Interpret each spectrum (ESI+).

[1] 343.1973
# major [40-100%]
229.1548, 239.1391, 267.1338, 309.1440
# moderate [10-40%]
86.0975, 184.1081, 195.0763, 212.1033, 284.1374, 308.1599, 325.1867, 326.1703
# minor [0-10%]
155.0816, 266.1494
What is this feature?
Ion formula probably C15H27N4O5+. Estimated probability 0.77. Retention 1.0 min.
Fragment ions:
155.0816 C7H11N2O2+
184.1081 C8H14N3O2+
195.0763 C9H11N2O3+
212.1033 C9H14N3O3+
229.1548 C11H21N2O3+
239.1391 C12H19N2O3+
266.1494 C13H20N3O3+ (C2H7NO2 lost)
267.1338 C13H19N2O4+ (C2H8N2O lost)
284.1374 C13H20N2O5+•
308.1599 C15H22N3O4+ (H2O + NH3 lost)
325.1867 C15H25N4O4+ (H2O lost)
326.1703 C15H24N3O5+ (NH3 lost)

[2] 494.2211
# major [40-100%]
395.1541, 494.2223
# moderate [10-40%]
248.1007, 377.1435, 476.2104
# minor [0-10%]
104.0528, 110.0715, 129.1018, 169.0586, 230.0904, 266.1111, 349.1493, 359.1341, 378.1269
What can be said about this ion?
C20H33N5NaO8+; most likely C20H33N5O8 as [M+Na]+. No structure assigned. Estimated probability 0.82. Retention 1.0 min.
Fragment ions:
110.0715 C5H8N3+
129.1018 C6H13N2O+
169.0586 C5H10N2NaO3+
230.0904 C10H13N3NaO2+
248.1007 C10H15N3NaO3+
266.1111 C10H17N3NaO4+
349.1493 C14H22N4NaO5+
377.1435 C15H22N4NaO6+
378.1269 C15H21N3NaO7+
395.1541 C15H24N4NaO7+ (C5H9NO lost)
476.2104 C20H31N5NaO7+ (H2O lost)
494.2223 C20H33N5NaO8+ precursor

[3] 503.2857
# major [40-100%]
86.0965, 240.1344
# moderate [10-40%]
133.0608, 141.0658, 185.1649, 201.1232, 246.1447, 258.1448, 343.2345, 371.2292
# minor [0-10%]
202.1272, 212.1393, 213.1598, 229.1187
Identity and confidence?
Low-mass fragments fit 141.0658 C6H9N2O2+, 86.0965 C5H12N+. Often a marker: 86.0965 (leucine or isoleucine immonium); isomers are possible. Retention 1.0 min.

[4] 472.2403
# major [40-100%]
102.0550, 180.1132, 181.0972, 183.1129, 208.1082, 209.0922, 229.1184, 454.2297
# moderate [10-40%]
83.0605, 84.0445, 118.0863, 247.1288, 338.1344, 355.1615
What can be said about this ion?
C20H34N5O8+; most likely C20H33N5O8 as [M+H]+. No structure assigned. Estimated probability 0.72. Retention 1.1 min.
Fragment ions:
83.0605 C4H7N2+
84.0445 C4H6NO+
102.0550 C4H8NO2+
118.0863 C5H12NO2+
180.1132 C9H14N3O+
181.0972 C9H13N2O2+
183.1129 C9H15N2O2+
208.1082 C10H14N3O2+
209.0922 C10H13N2O3+
229.1184 C10H17N2O4+
247.1288 C10H19N2O5+
338.1344 C15H20N3O6+
355.1615 C15H23N4O6+
454.2297 C20H32N5O7+ (H2O lost)
Ranked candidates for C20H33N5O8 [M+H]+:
CC(C)C(NC(=O)C(CCC(=O)O)NC(=O)C1CCCN1C(=O)C(N)CCC(N)=O)C(=O)O (in silico) 0.13
CC(C)C(NC(=O)C(CCC(=O)O)NC(=O)C(CCC(N)=O)NC(=O)C1CCCN1)C(=O)O (in silico) 0.03
something else 0.84

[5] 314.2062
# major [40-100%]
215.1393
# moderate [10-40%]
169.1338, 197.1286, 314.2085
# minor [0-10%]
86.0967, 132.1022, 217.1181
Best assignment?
[M+H]+ of C15H27N3O4; probably Val-Pro-Val, CC(C)C(N)C(=O)N1CCCC1C(=O)NC(C(=O)O)C(C)C or a near isomer. Estimated probability 0.70. Retention 1.1 min.
Fragment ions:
86.0967 C5H12N+
169.1338 C9H17N2O+
197.1286 C10H17N2O2+
215.1393 C10H19N2O3+ (C5H9NO lost)
217.1181 C9H17N2O4+ (C6H11N lost)
314.2085 C15H28N3O4+ precursor
Ranked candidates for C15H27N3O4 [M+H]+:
Val-Pro-Val, CC(C)C(N)C(=O)N1CCCC1C(=O)NC(C(=O)O)C(C)C 0.70
something else 0.30

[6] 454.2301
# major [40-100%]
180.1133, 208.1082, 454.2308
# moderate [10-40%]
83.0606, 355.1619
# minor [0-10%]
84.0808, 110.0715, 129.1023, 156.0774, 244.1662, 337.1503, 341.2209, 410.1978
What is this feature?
Ion formula probably C20H32N5O7+. Estimated probability 0.69. Retention 1.1 min.
Fragment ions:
83.0606 C4H7N2+
129.1023 C6H13N2O+
156.0774 C6H10N3O2+
180.1133 C9H14N3O+
208.1082 C10H14N3O2+
337.1503 C15H21N4O5+
355.1619 C15H23N4O6+ (C5H9NO lost)
454.2308 C20H32N5O7+ precursor

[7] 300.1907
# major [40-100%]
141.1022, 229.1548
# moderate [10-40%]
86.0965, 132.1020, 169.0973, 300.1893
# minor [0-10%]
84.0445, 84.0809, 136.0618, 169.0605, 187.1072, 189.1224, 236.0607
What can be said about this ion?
[M+H]+ of C14H25N3O4; a weak lead is Ala-Pro-Ile, CCC(C)C(NC(=O)C1CCCN1C(=O)C(C)N)C(=O)O or something close to it. Estimated probability 0.52. Retention 1.1 min.
Fragment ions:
84.0445 C4H6NO+
84.0809 C5H10N+
86.0965 C5H12N+
132.1020 C6H14NO2+
141.1022 C7H13N2O+
169.0605 C7H9N2O3+
169.0973 C8H13N2O2+
229.1548 C11H21N2O3+ (C3H5NO lost)
300.1893 C14H26N3O4+ precursor
Ranked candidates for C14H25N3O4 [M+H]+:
Ala-Pro-Ile, CCC(C)C(NC(=O)C1CCCN1C(=O)C(C)N)C(=O)O 0.39
Ala-Pro-Leu, CC(C)CC(NC(=O)C1CCCN1C(=O)C(C)N)C(=O)O 0.18
something else 0.43

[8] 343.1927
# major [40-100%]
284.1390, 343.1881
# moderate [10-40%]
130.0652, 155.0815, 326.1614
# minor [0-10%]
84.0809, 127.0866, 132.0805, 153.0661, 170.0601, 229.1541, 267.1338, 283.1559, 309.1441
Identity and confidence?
Low-mass fragments fit 132.0805 C9H10N+, 130.0652 C9H8N+, 127.0866 C6H11N2O+, 84.0809 C5H10N+. Often a marker: 130.0652 (indole methylene); isomers are possible. Retention 1.1 min.

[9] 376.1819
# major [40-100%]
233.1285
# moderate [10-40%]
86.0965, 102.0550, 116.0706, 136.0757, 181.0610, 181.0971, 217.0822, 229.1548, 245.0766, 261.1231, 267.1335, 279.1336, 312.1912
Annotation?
Low-mass fragments fit 136.0757 C8H10NO+, 116.0706 C5H10NO2+, 102.0550 C4H8NO2+, 86.0965 C5H12N+. Often a marker: 136.0757 (tyrosine immonium); isomers are possible. Retention 1.2 min.

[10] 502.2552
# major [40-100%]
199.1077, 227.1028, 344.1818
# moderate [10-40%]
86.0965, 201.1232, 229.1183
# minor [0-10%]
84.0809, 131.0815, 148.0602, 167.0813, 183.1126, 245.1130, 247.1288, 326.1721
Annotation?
Ranked ion formulas (unconfirmed): C26H36N3O7+ (100% of fragment height). Top candidate: [M+H]+ of C26H35N3O7. If C26H36N3O7+: peaks explained: 344.1818 C15H26N3O6+, 326.1721 C15H24N3O5+, 247.1288 C10H19N2O5+, 245.1130 C10H17N2O5+, 229.1183 C10H17N2O4+, 227.1028 C10H15N2O4+, 201.1232 C9H17N2O3+, 199.1077 C9H15N2O3+, 183.1126 C9H15N2O2+, 167.0813 C8H11N2O2+, 148.0602 C5H10NO4+, 131.0815 C5H11N2O2+, 86.0965 C5H12N+, 84.0809 C5H10N+. Retention 1.2 min.

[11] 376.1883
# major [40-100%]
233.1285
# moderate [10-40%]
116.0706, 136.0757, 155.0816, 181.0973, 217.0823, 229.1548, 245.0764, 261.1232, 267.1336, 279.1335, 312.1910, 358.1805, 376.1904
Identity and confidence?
Low-mass fragments fit 155.0816 C7H11N2O2+, 136.0757 C8H10NO+, 116.0706 C5H10NO2+. Often a marker: 136.0757 (tyrosine immonium); isomers are possible. Retention 1.2 min.

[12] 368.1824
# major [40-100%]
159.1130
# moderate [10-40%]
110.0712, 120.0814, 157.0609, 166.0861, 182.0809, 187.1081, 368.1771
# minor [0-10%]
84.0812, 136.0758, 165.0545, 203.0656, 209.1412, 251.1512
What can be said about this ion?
[M+H]+ of C17H25N3O6; a weak lead is Ser-Val-Tyr, CC(C)C(NC(=O)C(N)CO)C(=O)NC(Cc1ccc(O)cc1)C(=O)O or something close to it. Estimated probability 0.52. Retention 1.2 min.
Fragment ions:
84.0812 C5H10N+
110.0712 C5H8N3+
120.0814 C8H10N+
136.0758 C8H10NO+
157.0609 C6H9N2O3+
159.1130 C7H15N2O2+
165.0545 C9H9O3+
166.0861 C9H12NO2+
182.0809 C9H12NO3+
187.1081 C8H15N2O3+
203.0656 C7H11N2O5+
Ranked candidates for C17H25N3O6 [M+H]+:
Ser-Val-Tyr, CC(C)C(NC(=O)C(N)CO)C(=O)NC(Cc1ccc(O)cc1)C(=O)O 0.32
Val-Ser-Tyr, CC(C)C(N)C(=O)NC(CO)C(=O)NC(Cc1ccc(O)cc1)C(=O)O 0.09
something else 0.59

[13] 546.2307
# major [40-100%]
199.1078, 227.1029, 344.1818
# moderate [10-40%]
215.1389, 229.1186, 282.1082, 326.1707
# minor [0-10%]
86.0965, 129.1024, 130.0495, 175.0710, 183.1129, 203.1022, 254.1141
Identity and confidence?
Low-mass fragments fit 130.0495 C5H8NO3+, 129.1024 C6H13N2O+, 86.0965 C5H12N+. Ranked ion formulas (unconfirmed): C23H36N3O12+ (98% of fragment height). Retention 1.2 min.

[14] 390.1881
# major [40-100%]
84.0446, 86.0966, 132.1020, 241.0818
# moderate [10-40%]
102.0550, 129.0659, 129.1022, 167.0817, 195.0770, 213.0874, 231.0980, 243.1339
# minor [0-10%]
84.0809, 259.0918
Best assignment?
[M+H]+ of C16H27N3O8; a weak lead is Glu-Glu-Leu, CC(C)CC(NC(=O)C(CCC(=O)O)NC(=O)C(N)CCC(=O)O)C(=O)O or something close to it. Class: Polypeptides. Estimated probability 0.52. Retention 1.3 min.
Fragment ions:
84.0446 C4H6NO+
84.0809 C5H10N+
86.0966 C5H12N+
102.0550 C4H8NO2+
129.0659 C5H9N2O2+
129.1022 C6H13N2O+
132.1020 C6H14NO2+
167.0817 C8H11N2O2+
195.0770 C9H11N2O3+
213.0874 C9H13N2O4+
231.0980 C9H15N2O5+
241.0818 C10H13N2O5+
243.1339 C11H19N2O4+
259.0918 C10H15N2O6+
Ranked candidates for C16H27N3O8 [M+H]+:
Glu-Glu-Leu, CC(C)CC(NC(=O)C(CCC(=O)O)NC(=O)C(N)CCC(=O)O)C(=O)O 0.34
Glu-Glu-Ile, CCC(C)C(NC(=O)C(CCC(=O)O)NC(=O)C(N)CCC(=O)O)C(=O)O 0.10
something else 0.56

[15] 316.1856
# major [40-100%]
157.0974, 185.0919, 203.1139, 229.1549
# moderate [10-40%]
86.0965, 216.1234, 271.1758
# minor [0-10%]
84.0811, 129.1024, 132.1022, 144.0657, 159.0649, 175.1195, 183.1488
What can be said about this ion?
C14H26N3O5+; most likely C14H25N3O5 as [M+H]+. No structure assigned. Estimated probability 0.96. Retention 1.3 min.
Fragment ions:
84.0811 C5H10N+
86.0965 C5H12N+
132.1022 C6H14NO2+
157.0974 C7H13N2O2+
185.0919 C8H13N2O3+
216.1234 C10H18NO4+
229.1549 C11H21N2O3+ (C3H5NO2 lost)
Ranked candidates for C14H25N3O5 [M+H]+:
Ser-Pro-Ile, CCC(C)C(NC(=O)C1CCCN1C(=O)C(N)CO)C(=O)O 0.30
Ser-Pro-Leu, CC(C)CC(NC(=O)C1CCCN1C(=O)C(N)CO)C(=O)O 0.21
something else 0.49

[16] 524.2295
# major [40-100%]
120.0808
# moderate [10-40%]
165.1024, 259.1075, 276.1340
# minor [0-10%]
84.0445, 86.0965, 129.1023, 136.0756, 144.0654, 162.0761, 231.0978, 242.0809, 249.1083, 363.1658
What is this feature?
Low-mass fragments fit 165.1024 C9H13N2O+, 162.0761 C6H12NO4+, 144.0654 C6H10NO3+, 120.0808 C8H10N+, 84.0445 C4H6NO+. Often a marker: 120.0808 (phenylalanine immonium); isomers are possible. Retention 1.3 min.

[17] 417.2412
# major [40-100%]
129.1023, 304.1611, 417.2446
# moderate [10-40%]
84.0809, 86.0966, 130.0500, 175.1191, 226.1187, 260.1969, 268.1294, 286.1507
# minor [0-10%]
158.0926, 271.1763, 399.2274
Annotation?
Low-mass fragments fit 158.0926 C6H12N3O2+, 130.0500 C5H8NO3+, 129.1023 C6H13N2O+, 86.0966 C5H12N+, 84.0809 C5H10N+. Often a marker: 84.0809 (lysine or pipecolate immonium); isomers are possible. Retention 1.4 min.

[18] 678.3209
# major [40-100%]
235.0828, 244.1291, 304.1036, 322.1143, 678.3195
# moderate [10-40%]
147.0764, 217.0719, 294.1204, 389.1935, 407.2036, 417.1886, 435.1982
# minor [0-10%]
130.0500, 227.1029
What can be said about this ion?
Ion formula probably C29H44N9O10+. Class: Polypeptides. Estimated probability 0.85. Retention 1.4 min.
Fragment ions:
130.0500 C5H8NO3+
147.0764 C5H11N2O3+
217.0719 C10H9N4O2+
227.1029 C10H15N2O4+
235.0828 C10H11N4O3+
244.1291 C10H18N3O4+
417.1886 C19H25N6O5+
678.3195 C29H44N9O10+ precursor

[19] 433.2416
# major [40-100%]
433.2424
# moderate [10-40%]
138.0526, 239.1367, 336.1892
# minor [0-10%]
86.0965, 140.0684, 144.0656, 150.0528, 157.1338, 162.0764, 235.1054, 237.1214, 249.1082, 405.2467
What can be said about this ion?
[M+Na]+ of C20H34N4O5; a weak lead is CC(C)C(N)C(=O)NC(C(=O)N1CCCC1C(=O)N1CCCC1C(=O)O)C(C)C or something close to it. Class: Polypeptides. Estimated probability 0.66. Retention 1.4 min.
Fragment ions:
86.0965 C5H12N+
138.0526 C5H9NNaO2+
157.1338 C8H17N2O+
162.0764 C6H12NO4+
235.1054 C10H16N2NaO3+
239.1367 C10H20N2NaO3+
336.1892 C15H27N3NaO4+ (C5H7NO lost)
433.2424 C20H34N4NaO5+ precursor
Ranked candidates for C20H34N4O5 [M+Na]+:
CC(C)C(N)C(=O)NC(C(=O)N1CCCC1C(=O)N1CCCC1C(=O)O)C(C)C 0.66
something else 0.34

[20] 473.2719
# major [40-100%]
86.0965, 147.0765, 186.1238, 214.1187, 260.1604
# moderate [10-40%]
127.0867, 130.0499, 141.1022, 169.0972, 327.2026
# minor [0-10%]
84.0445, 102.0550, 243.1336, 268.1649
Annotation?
C20H37N6O7+; most likely C20H36N6O7 as [M+H]+. No structure assigned. Class: Polypeptides. This ion alone may not settle the call. Estimated probability 0.89. Retention 1.4 min.
Fragment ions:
84.0445 C4H6NO+
86.0965 C5H12N+
102.0550 C4H8NO2+
127.0867 C6H11N2O+
130.0499 C5H8NO3+
141.1022 C7H13N2O+
147.0765 C5H11N2O3+
169.0972 C8H13N2O2+
186.1238 C8H16N3O2+
214.1187 C9H16N3O3+
243.1336 C11H19N2O4+
260.1604 C11H22N3O4+
268.1649 C13H22N3O3+
327.2026 C15H27N4O4+

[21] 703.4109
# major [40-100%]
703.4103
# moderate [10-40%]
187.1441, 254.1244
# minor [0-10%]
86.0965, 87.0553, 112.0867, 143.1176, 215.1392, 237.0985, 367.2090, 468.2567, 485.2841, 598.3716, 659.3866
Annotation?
Low-mass fragments fit 143.1176 C7H15N2O+, 112.0867 C5H10N3+, 87.0553 C3H7N2O+, 86.0965 C5H12N+. Often a marker: 86.0965 (leucine or isoleucine immonium); isomers are possible. Retention 1.5 min.

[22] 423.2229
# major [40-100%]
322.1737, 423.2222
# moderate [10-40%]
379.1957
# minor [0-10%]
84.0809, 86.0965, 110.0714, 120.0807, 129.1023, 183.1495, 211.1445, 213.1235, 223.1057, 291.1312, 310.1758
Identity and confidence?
Ion formula probably C20H31N4O6+. This ion alone may not settle the call. Retention 1.5 min.

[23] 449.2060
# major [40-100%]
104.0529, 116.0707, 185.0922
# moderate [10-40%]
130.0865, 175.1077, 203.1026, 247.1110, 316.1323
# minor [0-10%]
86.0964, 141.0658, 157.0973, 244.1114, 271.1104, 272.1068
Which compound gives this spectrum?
[M+H]+ of C18H32N4O7S; a weak lead is CSCCC(NC(=O)C(NC(=O)C(N)C(C)O)C(C)O)C(=O)N1CCCC1C(=O)O or something close to it. Estimated probability 0.55. Retention 1.5 min.
Fragment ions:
104.0529 C4H10NS+
116.0707 C5H10NO2+
130.0865 C6H12NO2+
141.0658 C6H9N2O2+
157.0973 C7H13N2O2+
175.1077 C7H15N2O3+
185.0922 C8H13N2O3+
203.1026 C8H15N2O4+
247.1110 C10H19N2O3S+
271.1104 C12H19N2O3S+
316.1323 C13H22N3O4S+
Ranked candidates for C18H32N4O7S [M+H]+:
CSCCC(NC(=O)C(NC(=O)C(N)C(C)O)C(C)O)C(=O)N1CCCC1C(=O)O 0.55
something else 0.45

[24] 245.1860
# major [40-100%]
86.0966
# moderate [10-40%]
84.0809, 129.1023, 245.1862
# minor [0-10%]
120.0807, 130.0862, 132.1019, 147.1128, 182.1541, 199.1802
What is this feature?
[M+H]+ of C12H24N2O3; a weak lead is Leucylleucine, CC(C)CC(N)C(=O)NC(CC(C)C)C(=O)O or something close to it. Class: Carboxylic acids and derivatives. Estimated probability 0.69. Retention 1.5 min.
Fragment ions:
84.0809 C5H10N+
86.0966 C5H12N+
129.1023 C6H13N2O+
130.0862 C6H12NO2+
132.1019 C6H14NO2+
147.1128 C6H15N2O2+ (C6H10O lost)
245.1862 C12H25N2O3+ precursor
Ranked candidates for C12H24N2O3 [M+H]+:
Leucylleucine, CC(C)CC(N)C(=O)NC(CC(C)C)C(=O)O 0.12
Isoleucylisoleucine, CCC(C)C(N)C(=O)NC(C(=O)O)C(C)CC 0.06
H-Leu-Ile-OH, CCC(C)C(NC(=O)C(N)CC(C)C)C(=O)O 0.06
H-Ile-Leu-OH, CCC(C)C(N)C(=O)NC(CC(C)C)C(=O)O 0.03
something else 0.73

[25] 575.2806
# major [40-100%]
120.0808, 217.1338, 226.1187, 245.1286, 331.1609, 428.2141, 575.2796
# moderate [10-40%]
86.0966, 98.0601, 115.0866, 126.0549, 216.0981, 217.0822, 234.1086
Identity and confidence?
[M+H]+ of C27H38N6O8; probably NC(=O)CCC(NC(=O)C1CCCN1C(=O)C1CCCN1C(=O)C(N)Cc1ccccc1)C(=O)NC(CO)C(=O)O or a near isomer. Class: Polypeptides. Estimated probability 0.78. Retention 1.5 min.
Fragment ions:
86.0966 C5H12N+
98.0601 C5H8NO+
115.0866 C5H11N2O+
120.0808 C8H10N+
126.0549 C6H8NO2+
216.0981 C8H14N3O4+
217.0822 C8H13N2O5+
217.1338 C13H17N2O+
226.1187 C10H16N3O3+
234.1086 C8H16N3O5+
245.1286 C14H17N2O2+
331.1609 C13H23N4O6+
428.2141 C18H30N5O7+
575.2796 C27H39N6O8+ precursor
Ranked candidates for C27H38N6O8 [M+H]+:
NC(=O)CCC(NC(=O)C1CCCN1C(=O)C1CCCN1C(=O)C(N)Cc1ccccc1)C(=O)NC(CO)C(=O)O 0.78
something else 0.22

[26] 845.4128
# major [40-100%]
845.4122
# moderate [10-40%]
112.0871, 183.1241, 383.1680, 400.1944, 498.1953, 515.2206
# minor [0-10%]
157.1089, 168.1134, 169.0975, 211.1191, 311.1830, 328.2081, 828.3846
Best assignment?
Mass differences fit NH3 to 828.3846. Low-mass fragments fit 169.0975 C8H13N2O2+, 168.1134 C8H14N3O+, 157.1089 C6H13N4O+, 112.0871 C5H10N3+. Retention 1.6 min.

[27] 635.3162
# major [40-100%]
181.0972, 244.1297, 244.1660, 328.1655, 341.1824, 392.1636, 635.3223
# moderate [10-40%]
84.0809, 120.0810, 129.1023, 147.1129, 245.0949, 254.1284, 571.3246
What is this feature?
Low-mass fragments fit 147.1129 C6H15N2O2+, 129.1023 C6H13N2O+, 120.0810 C8H10N+, 84.0809 C5H10N+. Often a marker: 120.0810 (phenylalanine immonium), 84.0809 (lysine or pipecolate immonium); isomers are possible. Retention 1.6 min.

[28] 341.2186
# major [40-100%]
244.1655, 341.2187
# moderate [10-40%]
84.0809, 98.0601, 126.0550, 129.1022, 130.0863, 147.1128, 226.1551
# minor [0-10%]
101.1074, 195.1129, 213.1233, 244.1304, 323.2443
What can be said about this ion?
Ion formula probably C16H29N4O4+. This scan alone may not settle the call. Estimated probability 0.87. Retention 1.6 min.
Fragment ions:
84.0809 C5H10N+
98.0601 C5H8NO+
101.1074 C5H13N2+
126.0550 C6H8NO2+
129.1022 C6H13N2O+
130.0863 C6H12NO2+
147.1128 C6H15N2O2+
195.1129 C10H15N2O2+
213.1233 C10H17N2O3+
226.1551 C11H20N3O2+
244.1655 C11H22N3O3+ (C5H7NO lost)
341.2187 C16H29N4O4+ precursor

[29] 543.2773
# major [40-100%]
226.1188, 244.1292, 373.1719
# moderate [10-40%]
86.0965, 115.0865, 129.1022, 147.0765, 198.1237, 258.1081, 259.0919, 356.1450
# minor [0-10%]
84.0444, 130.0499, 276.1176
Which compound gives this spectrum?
C23H39N6O9+; most likely C23H38N6O9 as [M+H]+. No structure assigned. Estimated probability 0.82. Retention 1.6 min.
Fragment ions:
84.0444 C4H6NO+
86.0965 C5H12N+
115.0865 C5H11N2O+
129.1022 C6H13N2O+
130.0499 C5H8NO3+
147.0765 C5H11N2O3+
198.1237 C9H16N3O2+
226.1188 C10H16N3O3+
244.1292 C10H18N3O4+
258.1081 C10H16N3O5+
259.0919 C10H15N2O6+
356.1450 C15H22N3O7+
373.1719 C15H25N4O7+

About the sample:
Organism: Bacillus subtilis
MS platform: Q-Exactive
Data set: SystemWide MS course MZmine-GNPS tutorial Test Data
Repository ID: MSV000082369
